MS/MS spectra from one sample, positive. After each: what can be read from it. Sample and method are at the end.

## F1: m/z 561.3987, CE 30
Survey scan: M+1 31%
strong (>30%): 561.3979 [C28H58NaO9+ (precursor)]
weak (<5%): 69.0702 [C5H9+] 71.0856 [C5H11+] 81.0702 [C6H9+] 89.0593 [C4H9O2+] 95.0852 [C7H11+] 109.1007 [C8H13+] 317.2948 525.5154 543.5223
Result: The ion is C28H58NaO9+. Class: Organooxygen compounds. Another ion of the same compound would help confirm this. (p = 0.98). Observed at 7.2 min.

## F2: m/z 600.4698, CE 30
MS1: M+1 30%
strong (>30%): 67.0544 [C5H7+] 81.0701 [C6H9+] 89.0599 [C4H9O2+] 95.0858 [C7H11+] 109.1015 [C8H13+] 133.0864 [C6H13O3+]
medium (5-30%): 69.0701 [C5H9+] 79.0544 [C6H7+] 83.0857 [C6H11+] 91.0543 [C7H7+] 93.0701 [C7H9+] 97.1014 [C7H13+] 107.0858 [C8H11+] 119.0858 [C9H11+] 121.0651 [C8H9O+] 121.1015 [C9H13+] 123.1171 [C9H15+] 133.1014 [C10H13+] 135.1172 [C10H15+] 161.1325 [C12H17+] 177.1121 [C8H17O4+] 263.2383 [C18H31O+]
Result: Tentatively Polidocanol, CCCCCCCCCCCCOCCOCCOCCOCCOCCOCCOCCOCCOCCO or a related isomer (C30H62O10, [M+NH4]+). (p = 0.54). Observed at 7.2 min.

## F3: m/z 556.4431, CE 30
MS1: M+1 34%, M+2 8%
strong (>30%): 89.0599 [C4H9O2+] 133.0862 [C6H13O3+]
medium (5-30%): 130.0863 177.1126 [C8H17O4+]
weak (<5%): 87.0442 [C4H7O2+]
Result: [M+NH4]+ of C28H58O9; probably Octaethylene glycol monododecyl ether, CCCCCCCCCCCCOCCOCCOCCOCCOCCOCCOCCOCCO or a near isomer. Class: Organooxygen compounds. (p = 0.71). Observed at 7.2 min.
Structure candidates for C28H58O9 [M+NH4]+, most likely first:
- Octaethylene glycol monododecyl ether, CCCCCCCCCCCCOCCOCCOCCOCCOCCOCCOCCOCCO: 0.71
- not listed: 0.29

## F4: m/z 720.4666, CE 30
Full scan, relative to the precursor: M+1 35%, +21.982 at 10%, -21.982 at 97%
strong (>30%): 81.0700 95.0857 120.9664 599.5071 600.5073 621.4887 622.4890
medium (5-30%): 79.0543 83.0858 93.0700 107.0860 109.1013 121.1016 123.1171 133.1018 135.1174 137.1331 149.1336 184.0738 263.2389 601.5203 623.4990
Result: Best ion formula, uncertain: C39H69NaO8P+. What was isolated is the M+1 isotope of that ion. Observed at 7.2 min.

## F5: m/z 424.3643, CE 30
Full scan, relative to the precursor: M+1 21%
strong (>30%): 89.0599 133.0862 365.1943
medium (5-30%): 57.0700 [C4H9+] 69.0701 [C5H9+] 71.0858 [C5H11+] 83.0855 [C6H11+] 95.0857 [C7H11+] 151.0963 [C6H15O4+] 177.1123 195.1229 [C8H19O5+] 239.1500 [C10H23O6+ (C12H27N lost)] 281.1364 369.1545
weak (<5%): 81.0699 85.1011 97.1010 109.1017 134.0894 309.1311 327.1428 358.1652
Result: Tentatively Laureth-5, CCCCCCCCCCCCOCCOCCOCCOCCOCCO or a related isomer (C22H46O6, [M+NH4]+). Class: Organooxygen compounds. (p = 0.64). Observed at 7.2 min.
Structure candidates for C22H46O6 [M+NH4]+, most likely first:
- Laureth-5, CCCCCCCCCCCCOCCOCCOCCOCCOCCO: 0.64
- CCCCCC(C)CCCCCOCCOCCOCCOCCOCCO: 0.07
- CCCCCCCCC(C)CCOCCOCCOCCOCCOCCO: 0.06
- CCCCCCC(C)CCCCOCCOCCOCCOCCOCCO: 0.03
- not listed: 0.20

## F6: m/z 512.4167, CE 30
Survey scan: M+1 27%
strong (>30%): 89.0598 [C4H9O2+] 133.0862 [C6H13O3+]
medium (5-30%): 177.1126 [C8H17O4+] 270.2800 [C17H36NO+]
weak (<5%): 87.0444 90.0634 130.0867 134.0898 256.2646 283.2645
Result: Tentatively Dodecylheptaglycol, CCCCCCCCCCCCOCCOCCOCCOCCOCCOCCOCCO or a related isomer (C26H54O8, [M+NH4]+). Class: Organooxygen compounds. (p = 0.67). Observed at 7.3 min.
Structure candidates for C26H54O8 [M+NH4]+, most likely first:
- Dodecylheptaglycol, CCCCCCCCCCCCOCCOCCOCCOCCOCCOCCOCCO: 0.67
- not listed: 0.33

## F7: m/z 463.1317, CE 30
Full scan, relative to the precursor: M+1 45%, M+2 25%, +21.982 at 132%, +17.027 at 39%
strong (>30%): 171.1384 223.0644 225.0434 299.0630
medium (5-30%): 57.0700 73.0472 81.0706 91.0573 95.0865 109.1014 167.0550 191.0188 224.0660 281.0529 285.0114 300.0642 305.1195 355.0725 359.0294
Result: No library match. No confident formula. Low-mass fragments fit 171.1384 C10H19O2+, 109.1014 C8H13+, 57.0700 C4H9+. Observed at 7.3 min.

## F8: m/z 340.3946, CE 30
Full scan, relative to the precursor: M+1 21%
strong (>30%): 340.3953 [C23H50N+ (precursor)]
medium (5-30%): 57.0700 [C4H9+]
weak (<5%): 69.0703 [C5H9+] 71.0857 [C5H11+] 83.0858 [C6H11+] 85.1014 [C6H13+] 97.1014 [C7H13+]
Result: The ion is C23H50N+. Class: Organonitrogen compounds. A better scan would help confirm this. (p = 0.93). Observed at 7.3 min.

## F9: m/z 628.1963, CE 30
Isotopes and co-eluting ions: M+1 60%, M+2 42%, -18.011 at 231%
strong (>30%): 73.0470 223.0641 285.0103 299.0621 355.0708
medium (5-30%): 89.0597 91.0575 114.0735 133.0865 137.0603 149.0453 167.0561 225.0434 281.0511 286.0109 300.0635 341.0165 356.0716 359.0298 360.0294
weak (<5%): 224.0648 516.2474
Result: Likely siloxane background ion. (p = 0.95). Observed at 7.3 min.

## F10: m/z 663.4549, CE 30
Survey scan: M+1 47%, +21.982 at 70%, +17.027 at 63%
strong (>30%): 439.2038 [C26H32O4P+] 495.2664 [C30H40O4P+ (C12H24 lost)]
medium (5-30%): 383.1413 [C22H24O4P+] 496.2699 551.3293 [C34H48O4P+ (C8H16 lost)]
weak (<5%): 440.2073 552.3330
Result: [M+H]+ of C42H63O4P, probably Tris(2,4-di-tert-butylphenyl)phosphate, CC(C)(C)c1ccc(OP(=O)(Oc2ccc(C(C)(C)C)cc2C(C)(C)C)Oc2ccc(C(C)(C)C)cc2C(C)(C)C)c(C(C)(C)C)c1. Class: Organic phosphoric acids and derivatives. (p = 0.83). Observed at 7.3 min.
Structure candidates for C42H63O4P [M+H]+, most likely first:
- Tris(2,4-di-tert-butylphenyl)phosphate, CC(C)(C)c1ccc(OP(=O)(Oc2ccc(C(C)(C)C)cc2C(C)(C)C)Oc2ccc(C(C)(C)C)cc2C(C)(C)C)c(C(C)(C)C)c1: 0.83
- not listed: 0.17

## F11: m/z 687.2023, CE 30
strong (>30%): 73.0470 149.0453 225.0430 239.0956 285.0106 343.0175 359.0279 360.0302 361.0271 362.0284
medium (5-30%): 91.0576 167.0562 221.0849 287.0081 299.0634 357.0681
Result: Likely siloxane background ion. (p = 0.95) The spectrum may be mixed. Observed at 7.3 min.

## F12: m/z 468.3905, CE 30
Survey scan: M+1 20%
strong (>30%): 89.0599 133.0862
medium (5-30%): 57.0700 [C4H9+] 71.0856 [C5H11+] 85.1013 [C6H13+] 177.1124 212.2370 [C14H30N+]
weak (<5%): 73.0651 [C4H9O+] 130.0866 230.2478 283.2645
Result: Tentatively Hexaethylene glycol monododecyl ether, CCCCCCCCCCCCOCCOCCOCCOCCOCCOCCO or a related isomer (C24H50O7, [M+NH4]+). Class: Organooxygen compounds. (p = 0.55). Observed at 7.3 min.
Structure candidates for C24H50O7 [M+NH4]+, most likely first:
- Hexaethylene glycol monododecyl ether, CCCCCCCCCCCCOCCOCCOCCOCCOCCOCCO: 0.55
- not listed: 0.45

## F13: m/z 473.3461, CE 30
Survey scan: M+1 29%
strong (>30%): 473.3455 [C24H50NaO7+ (precursor)]
weak (<5%): 165.1268 [C11H17O+] 205.1589 [C14H21O+]
Result: Tentatively Hexaethylene glycol monododecyl ether, CCCCCCCCCCCCOCCOCCOCCOCCOCCOCCO or a related isomer (C24H50O7, [M+Na]+). Class: Organooxygen compounds. Another ion of the same compound would help confirm this. (p = 0.52). Observed at 7.4 min.

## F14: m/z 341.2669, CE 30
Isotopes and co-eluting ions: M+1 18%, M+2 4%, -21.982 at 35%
strong (>30%): 341.2671 [C18H38NaO4+ (precursor)]
medium (5-30%): 57.0700 [C4H9+] 71.0857 [C5H11+]
weak (<5%): 69.0702 [C5H9+] 83.0859 [C6H11+] 85.1015 [C6H13+] 88.0760 95.0857 [C7H11+] 97.1014 [C7H13+]
Result: Best ion formula, uncertain: C18H38NaO4+. (p = 0.68). Observed at 7.4 min.
Structure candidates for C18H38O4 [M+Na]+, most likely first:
- Triethylene Glycol Monododecyl Ether, CCCCCCCCCCCCOCCOCCOCCO: 0.19
- 1-O-(2R-hydroxy-pentadecyl)-glycerol, CCCCCCCCCCCCCC(O)COCC(O)CO: 0.04
- not listed: 0.77

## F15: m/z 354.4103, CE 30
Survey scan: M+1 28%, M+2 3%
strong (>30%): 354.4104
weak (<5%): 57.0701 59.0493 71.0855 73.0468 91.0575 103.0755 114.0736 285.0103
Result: Likely siloxane background ion. (p = 0.95). Observed at 7.4 min.

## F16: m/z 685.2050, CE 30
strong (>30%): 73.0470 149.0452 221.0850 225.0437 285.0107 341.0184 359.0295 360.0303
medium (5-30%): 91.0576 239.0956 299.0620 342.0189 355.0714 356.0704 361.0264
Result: Likely siloxane background ion. (p = 0.95) The spectrum may be mixed. Observed at 7.4 min.

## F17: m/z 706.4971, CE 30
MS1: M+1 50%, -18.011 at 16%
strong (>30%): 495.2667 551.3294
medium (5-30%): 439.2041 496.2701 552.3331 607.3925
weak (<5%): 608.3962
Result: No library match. Candidate ion formulas, none certain: C44H69NO4P+, score 0.38. Observed at 7.4 min.

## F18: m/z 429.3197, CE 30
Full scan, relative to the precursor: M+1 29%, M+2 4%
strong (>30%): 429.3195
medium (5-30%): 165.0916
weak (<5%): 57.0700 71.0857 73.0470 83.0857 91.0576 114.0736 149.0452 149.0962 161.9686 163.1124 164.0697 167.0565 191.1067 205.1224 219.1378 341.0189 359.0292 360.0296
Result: The ion is C22H46NaO6+. Another ion of the same compound would help confirm this. Observed at 7.4 min.

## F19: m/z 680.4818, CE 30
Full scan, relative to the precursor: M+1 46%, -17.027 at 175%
strong (>30%): 495.2667 [C30H40O4P+ (C12H27N lost)] 551.3297 [C34H48O4P+ (C8H19N lost)]
medium (5-30%): 439.2030 [C26H32O4P+] 496.2705 552.3333 607.3916 [C38H56O4P+ (C4H11N lost)] 608.3961
weak (<5%): 81.0702
Result: Tentatively Tris(2,4-di-tert-butylphenyl)phosphate, CC(C)(C)c1ccc(OP(=O)(Oc2ccc(C(C)(C)C)cc2C(C)(C)C)Oc2ccc(C(C)(C)C)cc2C(C)(C)C)c(C(C)(C)C)c1 or a related isomer (C42H63O4P, [M+NH4]+). (p = 0.65). Observed at 7.4 min.
Structure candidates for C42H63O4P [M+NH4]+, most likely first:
- Tris(2,4-di-tert-butylphenyl)phosphate, CC(C)(C)c1ccc(OP(=O)(Oc2ccc(C(C)(C)C)cc2C(C)(C)C)Oc2ccc(C(C)(C)C)cc2C(C)(C)C)c(C(C)(C)C)c1: 0.43
- tris(3,5-ditert-butylphenyl) phosphate, CC(C)(C)c1cc(OP(=O)(Oc2cc(C(C)(C)C)cc(C(C)(C)C)c2)Oc2cc(C(C)(C)C)cc(C(C)(C)C)c2)cc(C(C)(C)C)c1: 0.05
- not listed: 0.52

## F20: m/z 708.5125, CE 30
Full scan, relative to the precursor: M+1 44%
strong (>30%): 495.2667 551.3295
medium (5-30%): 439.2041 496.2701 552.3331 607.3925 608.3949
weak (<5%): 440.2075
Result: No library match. Candidate ion formulas, none certain: C44H71NO4P+, score 0.31. Observed at 7.4 min.

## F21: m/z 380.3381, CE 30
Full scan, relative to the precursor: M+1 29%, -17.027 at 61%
strong (>30%): 57.0701 [C4H9+] 71.0858 [C5H11+] 89.0599 133.0864
medium (5-30%): 69.0701 [C5H9+] 85.1015 [C6H13+] 97.1014 [C7H13+] 195.1236 [C8H19O5+ (C12H27N lost)] 203.8313 378.0464
Result: [M+NH4]+ of C20H42O5; probably 3,6,9,12-Tetraoxatetracosan-1-ol, CCCCCCCCCCCCOCCOCCOCCOCCO or a near isomer. Class: Organooxygen compounds. (p = 0.80). Observed at 7.4 min.
Structure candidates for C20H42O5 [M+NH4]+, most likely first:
- 3,6,9,12-Tetraoxatetracosan-1-ol, CCCCCCCCCCCCOCCOCCOCCOCCO: 0.80
- 2-[2-[2-[2-(5-methylundecoxy)ethoxy]ethoxy]ethoxy]ethanol, CCCCCCC(C)CCCCOCCOCCOCCOCCO: 0.05
- not listed: 0.15

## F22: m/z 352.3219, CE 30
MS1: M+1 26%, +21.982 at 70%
strong (>30%): 57.0702 [C4H9+] 67.0545 [C5H7+] 81.0701 [C6H9+] 95.0857 [C7H11+] 109.1013 [C8H13+] 123.1169 [C9H15+]
medium (5-30%): 55.0544 [C4H7+] 69.0699 [C5H9+] 71.0857 [C5H11+] 83.0857 [C6H11+] 97.1014 [C7H13+] 107.0858 [C8H11+] 121.1018 [C9H13+] 133.1017 [C10H13+] 135.1172 [C10H15+] 137.1331 [C10H17+] 141.1277 [C9H17O+] 151.1480 [C11H19+] 161.1319 [C12H17+ (C10H25NO2 lost)] 317.2826 335.2967 336.3008
Result: Tentatively the lipid FA 22:3 (C22H38O2, [M+NH4]+). (p = 0.58). Observed at 7.4 min.

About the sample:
Instrument: Thermo Orbitrap Exploris 120
Run details: strain: isolate A40; treatment: psychrophilic isolate inoculated, 6.5 C for 10 days; method: positive ion mode; group: psychrophile; material: sterilized milk culture; chromatography: Reversed phase; ACQUITY UPLC HSS T3 (150 x 2.1mm,1.8um)
Title: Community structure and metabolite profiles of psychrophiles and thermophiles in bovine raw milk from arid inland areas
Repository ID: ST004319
